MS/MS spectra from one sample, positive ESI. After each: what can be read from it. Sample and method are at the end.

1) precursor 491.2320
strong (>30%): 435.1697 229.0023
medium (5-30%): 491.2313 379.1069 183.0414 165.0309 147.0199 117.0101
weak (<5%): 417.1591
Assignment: Tentative composition C23H41O7P2+. Likely class: Benzene and substituted derivatives. (p = 0.59). RT 1.9 min.
Assigned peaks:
- 147.0199 C5H8O3P+
- 165.0309 C5H10O4P+
- 229.0023 C5H11O6P2+
- 379.1069 C15H25O7P2+
- 435.1697 C19H33O7P2+
- 491.2313 precursor

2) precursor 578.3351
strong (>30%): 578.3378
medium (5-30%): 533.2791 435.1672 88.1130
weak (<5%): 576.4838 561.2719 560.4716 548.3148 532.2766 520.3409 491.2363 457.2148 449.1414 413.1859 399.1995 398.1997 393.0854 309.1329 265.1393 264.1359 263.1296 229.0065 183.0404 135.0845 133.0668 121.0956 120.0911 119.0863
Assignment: Neutral losses: C2H7N to 533.2791. Small ions: 119.0863 C9H11+, 88.1130 C5H14N+. No formula scored well. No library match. RT 2.0 min.

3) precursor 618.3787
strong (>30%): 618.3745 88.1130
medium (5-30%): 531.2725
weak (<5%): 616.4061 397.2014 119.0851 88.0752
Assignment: Small ions: 88.1130 C5H14N+. Candidate ion formulas, none certain: C38H52NO6+ (93% of fragment height). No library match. RT 2.0 min.

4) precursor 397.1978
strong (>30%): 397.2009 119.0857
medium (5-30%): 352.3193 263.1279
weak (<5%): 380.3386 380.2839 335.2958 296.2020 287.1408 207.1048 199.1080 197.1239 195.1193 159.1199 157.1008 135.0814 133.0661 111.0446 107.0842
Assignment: Small ions: 135.0814 C9H11O+, 119.0857 C9H11+. No formula scored well. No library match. RT 2.1 min.

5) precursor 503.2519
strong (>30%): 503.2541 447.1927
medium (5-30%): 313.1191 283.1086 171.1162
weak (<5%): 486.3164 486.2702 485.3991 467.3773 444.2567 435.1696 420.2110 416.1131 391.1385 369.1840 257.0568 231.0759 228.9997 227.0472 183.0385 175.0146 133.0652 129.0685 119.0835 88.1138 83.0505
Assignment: Neutral losses: C4H8 to 447.1927. Small ions: 171.1162 C13H15+. No formula scored well. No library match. RT 2.0 min.

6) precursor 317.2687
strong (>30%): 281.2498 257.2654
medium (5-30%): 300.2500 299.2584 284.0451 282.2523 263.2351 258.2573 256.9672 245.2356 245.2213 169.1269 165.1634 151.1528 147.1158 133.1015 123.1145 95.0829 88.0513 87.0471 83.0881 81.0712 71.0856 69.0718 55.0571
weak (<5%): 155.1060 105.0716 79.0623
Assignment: Tentative composition C18H37O4+. RT 1.9 min.

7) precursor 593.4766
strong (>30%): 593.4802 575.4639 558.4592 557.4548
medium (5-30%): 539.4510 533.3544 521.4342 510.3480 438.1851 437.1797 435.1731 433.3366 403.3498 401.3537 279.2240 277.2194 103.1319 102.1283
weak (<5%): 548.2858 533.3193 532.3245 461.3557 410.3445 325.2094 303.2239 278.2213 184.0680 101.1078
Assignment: Tentative composition C36H65O6+. (p = 0.85). RT 1.9 min.
Assigned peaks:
- 521.4342 C36H57O2+
- 557.4548 C36H61O4+
- 575.4639 C36H63O5+
- 593.4802 precursor

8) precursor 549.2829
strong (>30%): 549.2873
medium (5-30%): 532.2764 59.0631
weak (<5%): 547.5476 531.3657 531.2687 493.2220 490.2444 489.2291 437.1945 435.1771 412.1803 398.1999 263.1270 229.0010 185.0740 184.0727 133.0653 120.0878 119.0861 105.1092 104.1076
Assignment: Small ions: 119.0861 C9H11+, 104.1076 C5H14NO+. No formula scored well. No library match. RT 1.9 min.

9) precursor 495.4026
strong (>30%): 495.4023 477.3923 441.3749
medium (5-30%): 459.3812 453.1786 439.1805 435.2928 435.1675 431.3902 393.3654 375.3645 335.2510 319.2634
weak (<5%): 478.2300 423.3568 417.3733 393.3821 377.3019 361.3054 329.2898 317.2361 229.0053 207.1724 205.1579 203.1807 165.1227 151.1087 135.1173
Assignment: Tentative composition C30H55O5+. A better scan would help confirm this. (p = 0.78). RT 1.8 min.
Assigned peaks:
- 135.1173 C10H15+
- 205.1579 C14H21O+
- 319.2634 C21H35O2+
- 375.3645 C26H47O+
- 431.3902 C29H51O2+
- 441.3749 C30H49O2+
- 459.3812 C30H51O3+
- 477.3923 C30H53O4+
- 495.4023 precursor

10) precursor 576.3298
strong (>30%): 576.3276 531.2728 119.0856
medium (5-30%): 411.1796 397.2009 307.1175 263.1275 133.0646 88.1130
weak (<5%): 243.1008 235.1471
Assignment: Neutral losses: C2H7N to 531.2728. Small ions: 119.0856 C9H11+, 88.1130 C5H14N+. Candidate ion formulas, none certain: C35H46NO6+ (98% of fragment height); C28H51NO9P+ (95% of fragment height). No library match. RT 2.0 min.

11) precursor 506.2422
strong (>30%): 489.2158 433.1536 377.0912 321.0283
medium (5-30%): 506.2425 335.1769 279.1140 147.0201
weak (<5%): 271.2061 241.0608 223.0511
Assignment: Ion C23H42NO7P2+, likely [M+NH4]+ of C23H38O7P2; structure open. (p = 0.81). RT 2.0 min.
Possible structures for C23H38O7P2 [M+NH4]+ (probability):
- CC(C)(C)c1cc(C(C)(C)C)c(OP2OCC3(CO2)COP(=O)(O)OC3)c(C(C)(C)C)c1 (in silico), p=0.18
- not listed, p=0.82
Assigned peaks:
- 147.0201 C5H8O3P+
- 279.1140 C15H20O3P+
- 321.0283 C11H15O7P2+
- 377.0912 C15H23O7P2+
- 433.1536 C19H31O7P2+
- 489.2158 C23H39O7P2+
- 506.2425 precursor

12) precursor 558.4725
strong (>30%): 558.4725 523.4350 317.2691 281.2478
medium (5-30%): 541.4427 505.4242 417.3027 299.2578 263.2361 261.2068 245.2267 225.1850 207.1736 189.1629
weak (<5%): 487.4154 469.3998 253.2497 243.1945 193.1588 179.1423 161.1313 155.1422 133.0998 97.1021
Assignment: Tentative composition C32H64NO6+. (p = 0.89). RT 1.9 min.
Assigned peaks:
- 189.1629 C14H21+
- 207.1736 C14H23O+
- 225.1850 C14H25O2+
- 245.2267 C18H29+
- 261.2068 C14H29O4+
- 263.2361 C18H31O+
- 281.2478 C18H33O2+
- 299.2578 C18H35O3+
- 317.2691 C18H37O4+
- 505.4242 C32H57O4+
- 523.4350 C32H59O5+
- 558.4725 precursor

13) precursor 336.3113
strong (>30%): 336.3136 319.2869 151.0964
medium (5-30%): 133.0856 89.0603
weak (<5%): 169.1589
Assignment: Likely Triethylene Glycol Monododecyl Ether, CCCCCCCCCCCCOCCOCCOCCO or a close isomer (C18H38O4, [M+NH4]+). Likely class: Organooxygen compounds. (p = 0.71). RT 1.8 min.
Possible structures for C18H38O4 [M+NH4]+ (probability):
- Triethylene Glycol Monododecyl Ether, CCCCCCCCCCCCOCCOCCOCCO, p=0.71
- 2-[2-[2-(10-methylundecoxy)ethoxy]ethoxy]ethanol, CC(C)CCCCCCCCCOCCOCCOCCO, p=0.06
- 2-[2-[2-(3-methylundecoxy)ethoxy]ethoxy]ethanol, CCCCCCCCC(C)CCOCCOCCOCCO, p=0.05
- 2-[2-[2-(9-methylundecoxy)ethoxy]ethoxy]ethanol, CCC(C)CCCCCCCCOCCOCCOCCO, p=0.04
- 2-[2-[2-(5-methylundecoxy)ethoxy]ethoxy]ethanol, CCCCCCC(C)CCCCOCCOCCOCCO, p=0.03
- not listed, p=0.11
Assigned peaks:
- 151.0964 C6H15O4+
- 336.3136 precursor

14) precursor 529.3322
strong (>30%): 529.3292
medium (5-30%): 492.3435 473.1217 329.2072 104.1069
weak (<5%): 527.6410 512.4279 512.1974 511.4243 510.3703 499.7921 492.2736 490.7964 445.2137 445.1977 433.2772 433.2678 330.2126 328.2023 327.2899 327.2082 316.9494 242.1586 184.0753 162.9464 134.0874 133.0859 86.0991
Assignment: Small ions: 104.1069 C5H14NO+. Commonly read as 104.1069 (choline), though other structures fit. No formula scored well. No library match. RT 2.0 min.

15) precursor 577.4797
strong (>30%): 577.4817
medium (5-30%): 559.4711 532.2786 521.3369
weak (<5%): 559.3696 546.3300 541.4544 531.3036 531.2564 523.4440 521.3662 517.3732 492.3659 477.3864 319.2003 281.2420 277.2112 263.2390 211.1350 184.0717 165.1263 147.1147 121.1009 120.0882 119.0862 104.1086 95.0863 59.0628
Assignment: Tentative composition C36H65O5+. RT 1.9 min.

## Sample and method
Species: Homo sapiens
Clinical group: scleroderma, low risk of PAH
Material: plasma
Treatment: rest
Method: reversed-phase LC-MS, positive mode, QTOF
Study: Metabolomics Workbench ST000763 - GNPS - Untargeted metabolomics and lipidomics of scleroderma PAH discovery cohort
